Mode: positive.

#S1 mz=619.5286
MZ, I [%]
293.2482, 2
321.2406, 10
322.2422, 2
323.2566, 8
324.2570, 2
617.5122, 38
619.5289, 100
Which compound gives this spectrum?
Ion formula probably C37H72NaO5+. It comes off at 12.6 min.

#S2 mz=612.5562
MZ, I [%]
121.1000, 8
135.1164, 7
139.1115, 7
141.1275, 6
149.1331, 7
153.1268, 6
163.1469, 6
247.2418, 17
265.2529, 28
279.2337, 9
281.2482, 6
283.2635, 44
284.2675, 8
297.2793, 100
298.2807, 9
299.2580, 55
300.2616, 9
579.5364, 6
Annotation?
Likely formula C37H70O5 ([M+NH4]+, ion C37H74NO5+). Estimated probability 0.86. It comes off at 12.6 min.
Fragment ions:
  299.2580: C18H35O3+
  297.2793: C19H37O2+
  283.2635: C18H35O2+
  281.2482: C18H33O2+
  265.2529: C18H33O+
  247.2418: C18H31+
  163.1469: C12H19+
  153.1268: C10H17O+
  149.1331: C11H17+
  141.1275: C9H17O+
  139.1115: C9H15O+
  135.1164: C10H15+
  121.1000: C9H13+

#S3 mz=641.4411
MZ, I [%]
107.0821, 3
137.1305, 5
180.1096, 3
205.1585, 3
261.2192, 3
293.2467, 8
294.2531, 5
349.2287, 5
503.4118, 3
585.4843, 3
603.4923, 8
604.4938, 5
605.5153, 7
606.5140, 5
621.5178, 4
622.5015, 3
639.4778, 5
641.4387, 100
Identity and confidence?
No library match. Formula: undetermined. It comes off at 12.6 min.

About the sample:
Source: Homo sapiens
MS platform: maXis
Study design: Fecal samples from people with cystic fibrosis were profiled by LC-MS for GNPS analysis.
Run details: material: feces; clinical group: cystic fibrosis
Dataset: CF Fecal study
Keywords: cystic fibrosis, fecal
Accession: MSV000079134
